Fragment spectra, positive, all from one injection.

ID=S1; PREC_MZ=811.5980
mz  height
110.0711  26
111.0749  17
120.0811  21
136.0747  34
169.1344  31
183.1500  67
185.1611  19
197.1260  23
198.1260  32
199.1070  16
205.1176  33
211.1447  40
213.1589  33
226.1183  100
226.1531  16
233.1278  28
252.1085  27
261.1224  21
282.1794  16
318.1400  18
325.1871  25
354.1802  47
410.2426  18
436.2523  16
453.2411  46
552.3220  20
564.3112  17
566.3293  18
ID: Small ions: 169.1344 C9H17N2O+, 120.0811 C8H10N+, 110.0711 C5H8N3+. Possible markers: 120.0811 (phenylalanine immonium), 110.0711 (histidine immonium). RT = 278 s

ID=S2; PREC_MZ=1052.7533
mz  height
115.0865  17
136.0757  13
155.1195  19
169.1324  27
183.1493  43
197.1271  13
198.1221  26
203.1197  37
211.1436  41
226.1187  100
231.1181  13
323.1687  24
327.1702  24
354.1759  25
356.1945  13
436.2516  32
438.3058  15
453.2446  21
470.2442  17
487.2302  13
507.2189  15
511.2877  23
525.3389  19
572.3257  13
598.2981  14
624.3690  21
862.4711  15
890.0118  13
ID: Small ions: 115.0865 C5H11N2O+. RT = 312 s

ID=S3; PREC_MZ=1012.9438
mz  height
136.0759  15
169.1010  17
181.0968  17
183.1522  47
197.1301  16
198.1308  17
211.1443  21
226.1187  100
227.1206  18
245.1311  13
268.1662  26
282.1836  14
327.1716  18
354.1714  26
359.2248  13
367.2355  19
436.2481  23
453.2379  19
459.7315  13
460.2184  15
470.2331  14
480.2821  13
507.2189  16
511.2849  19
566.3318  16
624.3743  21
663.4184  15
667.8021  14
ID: Small ions: 169.1010 C13H13+, 136.0759 C8H10NO+. Possible markers: 136.0759 (tyrosine immonium). RT = 325 s

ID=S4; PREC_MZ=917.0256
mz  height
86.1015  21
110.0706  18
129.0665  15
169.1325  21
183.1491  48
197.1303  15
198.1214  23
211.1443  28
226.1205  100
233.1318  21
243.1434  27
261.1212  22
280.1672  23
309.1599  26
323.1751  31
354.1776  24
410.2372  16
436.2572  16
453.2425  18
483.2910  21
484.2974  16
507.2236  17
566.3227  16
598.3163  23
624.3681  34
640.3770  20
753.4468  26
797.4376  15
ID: Small ions: 110.0706 C5H8N3+. Possible markers: 110.0706 (histidine immonium). RT = 326 s

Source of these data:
Species: Homo sapiens
Acquired on: maXis
Study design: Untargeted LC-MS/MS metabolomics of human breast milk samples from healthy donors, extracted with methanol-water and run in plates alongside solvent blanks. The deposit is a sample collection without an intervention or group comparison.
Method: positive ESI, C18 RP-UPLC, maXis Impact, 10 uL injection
Extract: methanol-water (4:1)
Clinical group: healthy
Material: breast milk
Tags: breast milk, GNPS, SEED CMI
Repository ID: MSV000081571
